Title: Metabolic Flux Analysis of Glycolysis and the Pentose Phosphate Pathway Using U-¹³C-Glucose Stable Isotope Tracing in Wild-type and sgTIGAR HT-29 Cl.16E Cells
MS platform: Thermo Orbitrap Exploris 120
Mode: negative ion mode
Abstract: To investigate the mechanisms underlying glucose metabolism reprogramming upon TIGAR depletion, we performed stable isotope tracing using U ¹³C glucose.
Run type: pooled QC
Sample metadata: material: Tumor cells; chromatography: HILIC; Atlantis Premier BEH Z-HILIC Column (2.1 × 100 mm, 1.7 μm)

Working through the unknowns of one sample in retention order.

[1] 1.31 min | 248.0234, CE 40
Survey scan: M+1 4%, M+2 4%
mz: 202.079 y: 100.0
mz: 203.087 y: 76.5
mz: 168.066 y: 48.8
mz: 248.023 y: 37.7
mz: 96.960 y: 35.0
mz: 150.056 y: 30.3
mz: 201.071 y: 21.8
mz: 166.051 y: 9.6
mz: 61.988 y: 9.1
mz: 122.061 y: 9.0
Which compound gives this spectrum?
Losses from the precursor: SO3 to 168.066. Small ions: 168.066 C8H10NO3-, 166.051 C8H8NO3-, 122.061 C7H8NO-.

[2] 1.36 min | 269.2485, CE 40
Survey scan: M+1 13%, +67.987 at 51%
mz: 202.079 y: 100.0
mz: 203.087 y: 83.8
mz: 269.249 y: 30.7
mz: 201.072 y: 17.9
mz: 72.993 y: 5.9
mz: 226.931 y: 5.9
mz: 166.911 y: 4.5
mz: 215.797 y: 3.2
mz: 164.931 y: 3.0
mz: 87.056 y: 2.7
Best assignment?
Tentative composition C17H33O2-. Much of the strong signal is not assigned to this ion.

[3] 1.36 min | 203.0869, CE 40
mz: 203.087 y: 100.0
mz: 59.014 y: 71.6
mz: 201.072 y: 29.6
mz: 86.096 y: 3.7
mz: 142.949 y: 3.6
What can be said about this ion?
The ion is C16H11-. Possibly formed in the source. The spectrum may be mixed.

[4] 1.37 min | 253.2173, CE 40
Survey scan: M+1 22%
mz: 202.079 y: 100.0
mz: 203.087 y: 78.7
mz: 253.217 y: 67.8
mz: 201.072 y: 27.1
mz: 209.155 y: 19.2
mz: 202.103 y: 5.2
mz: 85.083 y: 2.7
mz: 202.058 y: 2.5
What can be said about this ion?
Likely formula C16H30O2 ([M-H]-, ion C16H29O2-). Much of the strong signal is not assigned to this ion.

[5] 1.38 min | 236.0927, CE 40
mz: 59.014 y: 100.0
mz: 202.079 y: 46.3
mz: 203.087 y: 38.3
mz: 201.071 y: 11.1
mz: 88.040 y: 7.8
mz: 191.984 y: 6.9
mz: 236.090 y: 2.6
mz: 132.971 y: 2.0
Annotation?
Small ions: 88.040 C3H6NO2-, 59.014 C2H3O2-. The spectrum may be mixed.

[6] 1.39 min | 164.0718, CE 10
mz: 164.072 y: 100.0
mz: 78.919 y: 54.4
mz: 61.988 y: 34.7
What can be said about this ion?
The ion is C9H10NO2-. A better scan would help confirm this. The spectrum may be mixed.

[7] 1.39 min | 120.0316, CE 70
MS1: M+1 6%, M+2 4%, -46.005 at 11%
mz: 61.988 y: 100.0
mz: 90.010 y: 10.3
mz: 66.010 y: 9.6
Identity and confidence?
Tentative composition C4H2N5-. A better scan would help confirm this. Much of the strong signal is not assigned to this ion.

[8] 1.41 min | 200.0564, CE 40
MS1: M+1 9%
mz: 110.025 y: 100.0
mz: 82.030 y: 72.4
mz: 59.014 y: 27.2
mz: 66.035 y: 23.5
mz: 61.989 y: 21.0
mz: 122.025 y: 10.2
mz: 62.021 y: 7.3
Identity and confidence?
The ion is C8H10NO5-. A better scan would help confirm this.
Annotated peaks: 122.025: C6H4NO2- | 110.025: C5H4NO2- | 82.030: C4H4NO- | 66.035: C4H4N- | 59.014: C2H3O2-

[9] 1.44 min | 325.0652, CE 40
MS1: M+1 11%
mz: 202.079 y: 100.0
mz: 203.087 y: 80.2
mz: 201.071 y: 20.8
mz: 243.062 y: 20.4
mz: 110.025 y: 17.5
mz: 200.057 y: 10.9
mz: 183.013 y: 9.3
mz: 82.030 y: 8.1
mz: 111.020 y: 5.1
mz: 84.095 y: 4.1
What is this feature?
Ranked ion formulas (unconfirmed): C17H13N2O3S- (73% of fragment height). The first would be C17H14N2O3S as [M-H]-. If C17H13N2O3S-: fragments: 111.020 C4H3N2O2-, 110.025 C5H4NO2-, 82.030 C4H4NO-.

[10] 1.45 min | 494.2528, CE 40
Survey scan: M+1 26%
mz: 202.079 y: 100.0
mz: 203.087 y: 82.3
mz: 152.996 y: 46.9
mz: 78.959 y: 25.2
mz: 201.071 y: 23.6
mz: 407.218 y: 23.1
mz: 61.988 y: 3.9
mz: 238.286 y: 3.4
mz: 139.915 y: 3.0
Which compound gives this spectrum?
Likely formula C22H42NO9P ([M-H]-, ion C22H41NO9P-). Class: Glycerophospholipids.
Annotated peaks: 152.996: C3H6O5P- | 78.959: O3P-

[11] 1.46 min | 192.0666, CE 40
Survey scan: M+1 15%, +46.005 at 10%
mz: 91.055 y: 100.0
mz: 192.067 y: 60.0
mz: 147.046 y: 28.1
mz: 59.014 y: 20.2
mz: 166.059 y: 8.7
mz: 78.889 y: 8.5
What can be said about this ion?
[M-H]- of C10H11NO3, probably N-Formyl-phenylalanine, O=CNC(Cc1ccccc1)C(=O)O.
Annotated peaks: 192.067: C10H10NO3- (precursor) | 147.046: C9H7O2- | 91.055: C7H7- | 59.014: C2H3O2- acetate or sugar cross-ring ion
Ranked candidates for C10H11NO3 [M-H]-: N-Formyl-phenylalanine, O=CNC(Cc1ccccc1)C(=O)O: 74% | (1-formamido-2-phenylethyl) formate, O=CNC(Cc1ccccc1)OC=O: 6% | none of these: 20%

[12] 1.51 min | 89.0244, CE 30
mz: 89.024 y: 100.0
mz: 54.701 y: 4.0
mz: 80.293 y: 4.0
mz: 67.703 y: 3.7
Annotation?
The ion is C3H5O3-. Possibly formed in the source.

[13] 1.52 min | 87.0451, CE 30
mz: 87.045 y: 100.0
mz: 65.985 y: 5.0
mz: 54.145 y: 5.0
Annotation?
Tentative composition C4H7O2-. Possibly formed in the source.

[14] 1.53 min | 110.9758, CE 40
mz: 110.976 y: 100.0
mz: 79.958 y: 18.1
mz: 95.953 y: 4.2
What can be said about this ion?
[M-H]- of CH4O4S, probably Methyl bisulfate, COS(=O)(=O)O.
Ranked candidates for CH4O4S [M-H]-: Methyl bisulfate, COS(=O)(=O)O: 81% | none of these: 19%

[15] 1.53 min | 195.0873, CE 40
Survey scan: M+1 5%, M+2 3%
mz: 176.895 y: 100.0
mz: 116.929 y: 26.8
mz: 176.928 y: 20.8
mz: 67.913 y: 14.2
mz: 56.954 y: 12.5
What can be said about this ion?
Tentative composition C7H15O6-. Another ion of the same compound would help confirm this.
